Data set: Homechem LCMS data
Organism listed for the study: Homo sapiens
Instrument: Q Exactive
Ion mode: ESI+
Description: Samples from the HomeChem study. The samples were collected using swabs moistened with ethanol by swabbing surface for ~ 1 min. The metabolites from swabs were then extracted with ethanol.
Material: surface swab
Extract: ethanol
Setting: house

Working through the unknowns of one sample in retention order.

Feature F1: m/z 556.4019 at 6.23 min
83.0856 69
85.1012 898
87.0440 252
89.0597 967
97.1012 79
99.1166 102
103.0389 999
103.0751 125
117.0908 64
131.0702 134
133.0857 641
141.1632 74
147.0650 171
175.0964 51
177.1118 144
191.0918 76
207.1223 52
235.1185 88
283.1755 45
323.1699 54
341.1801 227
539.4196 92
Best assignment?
Fragments with one fitting formula: 141.1632 C10H21+, 133.0857 C6H13O3+, 131.0702 C6H11O3+, 117.0908 C6H13O2+, 103.0751 C5H11O2+, 103.0389 C4H7O3+, 99.1166 C7H15+, 97.1012 C7H13+, 89.0597 C4H9O2+, 87.0440 C4H7O2+, 85.1012 C6H13+, 83.0856 C6H11+.

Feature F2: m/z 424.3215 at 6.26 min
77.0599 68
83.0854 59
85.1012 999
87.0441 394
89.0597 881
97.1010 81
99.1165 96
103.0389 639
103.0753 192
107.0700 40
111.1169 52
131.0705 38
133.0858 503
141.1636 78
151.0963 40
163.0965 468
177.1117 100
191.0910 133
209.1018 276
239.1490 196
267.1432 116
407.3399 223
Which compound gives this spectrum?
Fragments with one fitting formula: 163.0965 C7H15O4+, 141.1636 C10H21+, 133.0858 C6H13O3+, 111.1169 C8H15+, 103.0753 C5H11O2+, 103.0389 C4H7O3+, 99.1165 C7H15+, 97.1010 C7H13+, 89.0597 C4H9O2+, 87.0441 C4H7O2+, 85.1012 C6H13+, 83.0854 C6H11+, 77.0599 C3H9O2+.

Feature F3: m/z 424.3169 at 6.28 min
85.1012 512 C6H13+
87.0439 73 C4H7O2+
89.0597 999
95.0854 30
97.1012 50 C7H13+
99.1167 71 C7H15+
103.0387 183 C4H7O3+
103.0752 92 C5H11O2+
109.1012 45 C8H13+
111.1168 42 C8H15+
133.0858 602
151.0964 31
163.0958 55 C7H15O4+
177.1118 88
195.1219 41
209.1008 51
228.2034 32
239.1485 256
257.2475 41 C16H33O2+
336.8881 27
407.3376 300
407.4615 29
Identity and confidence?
Tentative composition C23H42N3O4+. The call may need more than this one scan. Estimated probability 0.52.

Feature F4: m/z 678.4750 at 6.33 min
85.1012 212 C6H13+
87.0441 184 C4H7O2+
89.0597 999 C4H9O2+
93.0699 55 C7H9+
97.1012 51 C7H13+
109.1012 40 C8H13+
121.0647 217 C8H9O+
125.0960 77
131.0702 49 C6H11O3+
133.0858 506 C6H13O3+
135.0797 46
147.0804 156 C10H11O+
149.0961 73 C10H13O+
163.1115 45 C11H15O+
165.0909 106 C10H13O2+
177.1123 106 C8H17O4+
189.1116 48 C9H17O4+
227.1278 59 C12H19O4+
247.2056 285 C17H27O+
291.2316 308 C19H31O2+
661.4514 67 C35H65O11+
678.4777 54 C35H68NO11+ (precursor)
Best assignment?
[M+NH4]+ of C35H64O11; a weak lead is CCCCCCCCCc1ccc(OCCOCCOCCOCCOCCOCCOCCOCCOCCOCCO)cc1 or something close to it. Likely class: Phenol ethers. Estimated probability 0.52.
Candidates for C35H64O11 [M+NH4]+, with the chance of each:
- CCCCCCCCCc1ccc(OCCOCCOCCOCCOCCOCCOCCOCCOCCOCCO)cc1 0.18
- CCCCCCC(C)(C)c1ccc(OCCOCCOCCOCCOCCOCCOCCOCCOCCOCCO)cc1 0.14
- CC(C)CC(C)CC(C)c1ccc(OCCOCCOCCOCCOCCOCCOCCOCCOCCOCCO)cc1 0.06
- something else 0.62

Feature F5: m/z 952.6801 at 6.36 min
83.0855 48 C6H11+
85.1013 691 C6H13+
87.0441 237 C4H7O2+
89.0597 999 C4H9O2+
97.1014 30
99.1167 60 C7H15+
107.0700 18
111.1168 18
113.0595 14
117.0910 83 C6H13O2+
131.0699 48 C6H11O3+
133.0858 639 C6H13O3+
139.1481 14
141.1635 76 C10H21+
175.0963 44 C8H15O4+
177.1119 170 C8H17O4+
199.2057 17
219.1232 21
221.1384 42 C10H21O5+
447.3470 18
679.4098 34
952.6759 60 C46H98NO18+ (precursor)
What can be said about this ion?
[M+NH4]+ of C46H94O18; a weak lead is CCCCCCCCCCCCOCCOCCOCCOCCOCCOCCOCCOCCOCCOCCOCCOCCOCCOCCOCCOCCOCCO or something close to it. Likely class: Organooxygen compounds. Estimated probability 0.56.
Candidates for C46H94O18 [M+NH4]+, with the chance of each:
- CCCCCCCCCCCCOCCOCCOCCOCCOCCOCCOCCOCCOCCOCCOCCOCCOCCOCCOCCOCCOCCO 0.56
- something else 0.44

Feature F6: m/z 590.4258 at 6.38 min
85.1013 239 C6H13+
87.0441 133 C4H7O2+
89.0597 999
91.0542 35
93.0698 58 C7H9+
119.0854 33
121.0647 350 C8H9O+
131.0701 41 C6H11O3+
133.0858 504
135.0801 41
147.0803 143 C10H11O+
149.0958 62 C10H13O+
163.1114 66 C11H15O+
165.0910 169 C10H13O2+
177.1123 120
209.1174 51 C12H17O3+
247.2056 336 C17H27O+
291.2316 379 C19H31O2+
335.2578 48
447.2599 64 C22H39O9+
573.3995 136 C31H57O9+
590.4291 53 C31H60NO9+ (precursor)
Best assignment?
[M+NH4]+ of C31H56O9; a weak lead is CCCCCCCCCc1ccc(OCCOCCOCCOCCOCCOCCOCCOCCO)cc1 or something close to it. Likely class: Phenol ethers. Estimated probability 0.52.
Candidates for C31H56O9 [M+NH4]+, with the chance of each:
- CCCCCCCCCc1ccc(OCCOCCOCCOCCOCCOCCOCCOCCO)cc1 0.30
- CCCCCCC(C)(C)c1ccc(OCCOCCOCCOCCOCCOCCOCCOCCO)cc1 0.20
- something else 0.50

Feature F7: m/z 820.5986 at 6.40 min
83.0856 50 C6H11+
85.1013 834 C6H13+
87.0441 173 C4H7O2+
89.0597 999 C4H9O2+
97.1011 29
99.1168 71 C7H15+
101.0961 14
103.0753 12
111.1167 21
117.0910 62 C6H13O2+
131.0703 42 C6H11O3+
133.0859 482 C6H13O3+
139.1482 10
141.1636 54 C10H21+
175.0960 25
177.1121 110 C8H17O4+
199.2063 13
221.1387 13
257.2486 14
547.3310 40
820.5964 37 C40H86NO15+ (precursor)
Identity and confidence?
[M+NH4]+ of C40H82O15; a weak lead is CCCCCCCCCCCCOCCOCCOCCOCCOCCOCCOCCOCCOCCOCCOCCOCCOCCOCCO or something close to it. Likely class: Organooxygen compounds. Estimated probability 0.55.
Candidates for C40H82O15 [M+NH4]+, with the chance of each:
- CCCCCCCCCCCCOCCOCCOCCOCCOCCOCCOCCOCCOCCOCCOCCOCCOCCOCCO 0.55
- something else 0.45

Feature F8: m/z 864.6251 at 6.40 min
83.0854 47 C6H11+
85.1012 730 C6H13+
87.0441 174 C4H7O2+
89.0597 999 C4H9O2+
97.1011 39
99.1168 65 C7H15+
111.1165 25
117.0909 95 C6H13O2+
125.0959 23
131.0701 52 C6H11O3+
133.0859 605 C6H13O3+
141.1638 78 C10H21+
175.0962 35
177.1120 163 C8H17O4+
189.1114 23
199.2058 22
219.1225 22
221.1375 24
227.1271 19
447.3463 22
591.3566 53 C26H55O14+
864.6241 62 C42H90NO16+ (precursor)
What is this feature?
C42H90NO16+; most likely C42H86O16 as [M+NH4]+. No structure assigned. Likely class: Organooxygen compounds. Estimated probability 0.89.
Candidates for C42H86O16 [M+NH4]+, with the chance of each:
- CCCCCCCCCCCCOCCOCCOCCOCCOCCOCCOCCOCCOCCOCCOCCOCCOCCOCCOCCO 0.30
- something else 0.70

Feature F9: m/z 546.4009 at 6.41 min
85.1012 226 C6H13+
87.0442 108 C4H7O2+
89.0597 999
91.0543 41 C7H7+
93.0699 66 C7H9+
95.0853 52 C7H11+
97.1013 32
121.0648 426 C8H9O+
125.0960 31
133.0859 552
135.0802 51
147.0803 128 C10H11O+
149.0962 61 C10H13O+
163.1117 55 C11H15O+
165.0911 229 C10H13O2+
177.1122 129
209.1175 92 C12H17O3+
247.2056 298 C17H27O+
291.2319 309 C19H31O2+
335.2573 59
403.2327 137 C20H35O8+
529.3735 187 C29H53O8+
Annotation?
[M+NH4]+ of C29H52O8; a weak lead is CCCCCCCCCc1ccc(OCCOCCOCCOCCOCCOCCOCCO)cc1 or something close to it. Likely class: Benzene and substituted derivatives. Estimated probability 0.52.
Candidates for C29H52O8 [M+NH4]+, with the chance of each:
- CCCCCCCCCc1ccc(OCCOCCOCCOCCOCCOCCOCCO)cc1 0.22
- CCCCCCC(C)(C)c1ccc(OCCOCCOCCOCCOCCOCCOCCO)cc1 0.18
- something else 0.60

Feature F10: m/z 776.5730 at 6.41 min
83.0856 61 C6H11+
85.1012 899 C6H13+
87.0441 167 C4H7O2+
89.0597 999 C4H9O2+
97.1012 45 C7H13+
99.1168 77 C7H15+
101.0959 14
107.0701 12
111.1169 27
117.0910 77 C6H13O2+
131.0702 46 C6H11O3+
133.0858 551 C6H13O3+
139.1480 16
141.1636 67 C10H21+
175.0966 30
177.1120 145 C8H17O4+
199.2065 22
221.1384 26
257.2471 14
283.1756 15
503.3052 57 C22H47O12+
776.5728 58 C38H82NO14+ (precursor)
Which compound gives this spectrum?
C38H82NO14+; most likely C38H78O14 as [M+NH4]+. No structure assigned. Likely class: Organooxygen compounds. Estimated probability 0.89.
Candidates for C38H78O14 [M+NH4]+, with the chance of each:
- CCCCCCCCCCCCOCCOCCOCCOCCOCCOCCOCCOCCOCCOCCOCCOCCOCCO 0.30
- something else 0.70

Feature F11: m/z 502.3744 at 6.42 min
85.1012 220 C6H13+
87.0440 61 C4H7O2+
89.0597 999
91.0541 45 C7H7+
93.0698 82 C7H9+
121.0647 658 C8H9O+
133.0858 561
135.0802 36
147.0802 149 C10H11O+
149.0960 38
163.1115 49 C11H15O+
165.0909 425 C10H13O2+
177.1119 136
191.1062 28
209.1169 138 C12H17O3+
247.2056 332 C17H27O+
271.1539 48 C14H23O5+
291.2317 348
315.1803 34
335.2576 36
359.2064 358 C18H31O7+
485.3465 271 C27H49O7+
Which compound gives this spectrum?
[M+NH4]+ of C27H48O7; a weak lead is CCCCCCCCCc1ccc(OCCOCCOCCOCCOCCOCCO)cc1 or something close to it. Likely class: Benzene and substituted derivatives. Estimated probability 0.51.
Candidates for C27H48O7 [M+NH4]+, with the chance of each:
- CCCCCCC(C)(C)c1ccc(OCCOCCOCCOCCOCCOCCO)cc1 0.21
- CCCCCCCCCc1ccc(OCCOCCOCCOCCOCCOCCO)cc1 0.14
- something else 0.65

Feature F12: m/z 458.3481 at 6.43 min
85.1012 275 C6H13+
87.0441 32
89.0597 848
91.0542 52 C7H7+
93.0698 144 C7H9+
95.0489 36
119.0490 39
121.0647 999 C8H9O+
133.0858 493
135.0807 31
147.0804 137 C10H11O+
149.0962 26
163.1113 34
165.0910 505 C10H13O2+
177.1117 67
209.1169 192 C12H17O3+
227.1273 50 C12H19O4+
247.2054 230 C17H27O+
271.1532 28
291.2317 190
315.1799 705 C16H27O6+
441.3199 209 C25H45O6+
Identity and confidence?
[M+NH4]+ of C25H44O6; a weak lead is CCCCCCCCCc1ccc(OCCOCCOCCOCCOCCO)cc1 or something close to it. Estimated probability 0.51.
Candidates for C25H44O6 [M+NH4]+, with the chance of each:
- CCCCCCC(C)(C)c1ccc(OCCOCCOCCOCCOCCO)cc1 0.28
- CCCCCCCCCc1ccc(OCCOCCOCCOCCOCCO)cc1 0.14
- something else 0.58

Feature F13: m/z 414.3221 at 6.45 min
85.1012 183 C6H13+
89.0597 612
91.0542 39
93.0698 134 C7H9+
95.0488 39
121.0648 999 C8H9O+
129.9228 29
133.0858 282
147.0806 61 C10H11O+
149.0956 33
159.9393 31
165.0910 575 C10H13O2+
177.1122 85
183.1012 58 C10H15O3+
209.1179 146 C12H17O3+
233.0688 29
247.2054 89
250.8099 35
271.1537 959 C14H23O5+
291.2312 86
334.6907 36
397.2944 93 C23H41O5+
Which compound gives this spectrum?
C23H44NO5+; most likely C23H40O5 as [M+NH4]+. No structure assigned. Estimated probability 1.00.
Candidates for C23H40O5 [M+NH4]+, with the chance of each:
- CCCCCCC(C)(C)c1ccc(OCCOCCOCCOCCO)cc1 0.30
- something else 0.70

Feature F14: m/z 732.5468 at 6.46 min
83.0856 40 C6H11+
85.1012 693 C6H13+
87.0441 133 C4H7O2+
89.0597 999 C4H9O2+
97.1012 42 C7H13+
99.1167 75 C7H15+
111.1169 25
117.0910 82 C6H13O2+
125.1323 16
131.0703 43 C6H11O3+
133.0858 566 C6H13O3+
141.1637 71 C10H21+
175.0961 27
177.1120 173 C8H17O4+
199.2058 18
221.1387 31
257.2474 27
283.1759 13
459.2794 83 C20H43O11+
499.3111 15
715.5210 23
732.5453 85 C36H78NO13+ (precursor)
What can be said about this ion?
[M+NH4]+ of C36H74O13; a weak lead is CCCCCCCCCCCCOCCOCCOCCOCCOCCOCCOCCOCCOCCOCCOCCOCCO or something close to it. Estimated probability 0.54.
Candidates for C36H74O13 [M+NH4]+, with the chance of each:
- CCCCCCCCCCCCOCCOCCOCCOCCOCCOCCOCCOCCOCCOCCOCCOCCO 0.54
- something else 0.46

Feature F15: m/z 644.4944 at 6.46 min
83.0856 59 C6H11+
85.1012 999 C6H13+
87.0441 96 C4H7O2+
89.0597 944 C4H9O2+
97.1011 52 C7H13+
99.1168 100 C7H15+
101.0961 31
111.1167 39
117.0909 102 C6H13O2+
131.0701 37
133.0858 639 C6H13O3+
139.1480 38
141.1637 129 C10H21+
175.0965 29
177.1120 207 C8H17O4+
199.2054 40 C13H27O+
221.1383 39
257.2477 34
283.1747 34
371.2273 193 C16H35O9+
429.2690 34
644.4943 72 C32H70NO11+ (precursor)
What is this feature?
[M+NH4]+ of C32H66O11; a weak lead is CCCCCCCCCCCCOCCOCCOCCOCCOCCOCCOCCOCCOCCOCCO or something close to it. Estimated probability 0.52.

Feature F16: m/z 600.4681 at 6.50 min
83.0856 61 C6H11+
85.1012 999 C6H13+
87.0441 73 C4H7O2+
89.0597 851 C4H9O2+
97.1012 49 C7H13+
99.1168 107 C7H15+
101.0961 28
111.1167 31
117.0909 86 C6H13O2+
131.0703 25
133.0858 543 C6H13O3+
139.1480 30
141.1636 116 C10H21+
177.1120 147 C8H17O4+
199.2051 32
221.1378 36
257.2476 32
283.1743 25
327.2010 186 C14H31O8+
367.2336 26
385.2426 54 C17H37O9+
600.4688 51 C30H66NO10+ (precursor)
What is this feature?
[M+NH4]+ of C30H62O10; a weak lead is CCCCCCCCCCOCC(C)OCC(C)OCCOCCOCCOCCOCCOCCOCCO or something close to it. Likely class: Organooxygen compounds. Estimated probability 0.52.
Candidates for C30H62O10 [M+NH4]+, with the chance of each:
- CCCCCCCCCCOCC(C)OCC(C)OCCOCCOCCOCCOCCOCCOCCO 0.52
- Polidocanol, CCCCCCCCCCCCOCCOCCOCCOCCOCCOCCOCCOCCOCCO 0.03
- something else 0.45

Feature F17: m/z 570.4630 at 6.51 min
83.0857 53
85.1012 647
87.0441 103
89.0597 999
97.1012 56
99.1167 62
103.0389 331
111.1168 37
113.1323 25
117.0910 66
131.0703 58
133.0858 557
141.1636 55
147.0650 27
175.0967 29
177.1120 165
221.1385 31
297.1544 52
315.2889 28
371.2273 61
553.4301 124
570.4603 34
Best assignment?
Fragments with one fitting formula: 141.1636 C10H21+, 133.0858 C6H13O3+, 131.0703 C6H11O3+, 117.0910 C6H13O2+, 103.0389 C4H7O3+, 99.1167 C7H15+, 97.1012 C7H13+, 89.0597 C4H9O2+, 87.0441 C4H7O2+, 85.1012 C6H13+, 83.0857 C6H11+.

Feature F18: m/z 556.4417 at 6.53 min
83.0856 57 C6H11+
85.1012 999 C6H13+
87.0441 60 C4H7O2+
89.0597 962 C4H9O2+
97.1011 63 C7H13+
99.1167 116 C7H15+
101.0961 32
111.1168 35
117.0909 113 C6H13O2+
133.0858 515 C6H13O3+
139.1481 34
141.1637 125 C10H21+
177.1120 173 C8H17O4+
199.2052 33
221.1389 23
239.1485 26
257.2470 44 C16H33O2+
283.1747 148 C12H27O7+
323.2052 29
341.2171 72 C15H33O8+
539.4146 60 C28H59O9+
556.4391 43 C28H62NO9+ (precursor)
Best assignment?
[M+NH4]+ of C28H58O9; a weak lead is Octaethylene glycol monododecyl ether, CCCCCCCCCCCCOCCOCCOCCOCCOCCOCCOCCOCCO or something close to it. Estimated probability 0.56.
Candidates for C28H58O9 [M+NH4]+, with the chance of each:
- Octaethylene glycol monododecyl ether, CCCCCCCCCCCCOCCOCCOCCOCCOCCOCCOCCOCCO 0.56
- something else 0.44

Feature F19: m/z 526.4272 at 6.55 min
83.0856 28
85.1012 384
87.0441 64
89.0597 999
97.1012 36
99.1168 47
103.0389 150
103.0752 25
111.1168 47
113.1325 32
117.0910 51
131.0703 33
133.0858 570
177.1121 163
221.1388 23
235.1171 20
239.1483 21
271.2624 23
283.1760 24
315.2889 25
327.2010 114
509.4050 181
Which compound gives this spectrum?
Fragments with one fitting formula: 133.0858 C6H13O3+, 117.0910 C6H13O2+, 103.0389 C4H7O3+, 89.0597 C4H9O2+, 87.0441 C4H7O2+, 85.1012 C6H13+.

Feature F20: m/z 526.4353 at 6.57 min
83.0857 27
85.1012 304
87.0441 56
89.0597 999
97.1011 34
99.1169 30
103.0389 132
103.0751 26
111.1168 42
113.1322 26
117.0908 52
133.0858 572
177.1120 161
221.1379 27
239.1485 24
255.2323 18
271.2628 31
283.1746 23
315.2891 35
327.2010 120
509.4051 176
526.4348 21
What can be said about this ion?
Fragments with one fitting formula: 133.0858 C6H13O3+, 117.0908 C6H13O2+, 103.0389 C4H7O3+, 89.0597 C4H9O2+, 87.0441 C4H7O2+, 85.1012 C6H13+.

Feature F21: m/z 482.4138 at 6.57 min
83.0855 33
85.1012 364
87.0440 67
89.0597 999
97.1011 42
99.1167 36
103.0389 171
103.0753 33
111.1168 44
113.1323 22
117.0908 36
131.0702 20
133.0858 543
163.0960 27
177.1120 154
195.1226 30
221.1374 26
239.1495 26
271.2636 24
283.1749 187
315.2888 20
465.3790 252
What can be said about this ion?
Fragments with one fitting formula: 133.0858 C6H13O3+, 103.0389 C4H7O3+, 89.0597 C4H9O2+, 87.0440 C4H7O2+, 85.1012 C6H13+.

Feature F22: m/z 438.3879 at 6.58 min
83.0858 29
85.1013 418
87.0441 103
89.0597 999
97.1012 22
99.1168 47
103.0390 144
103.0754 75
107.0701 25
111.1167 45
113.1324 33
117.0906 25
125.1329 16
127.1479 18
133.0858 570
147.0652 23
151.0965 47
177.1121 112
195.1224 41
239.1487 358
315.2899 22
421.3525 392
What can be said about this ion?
Fragments with one fitting formula: 133.0858 C6H13O3+, 103.0754 C5H11O2+, 103.0390 C4H7O3+, 89.0597 C4H9O2+, 87.0441 C4H7O2+, 85.1013 C6H13+.
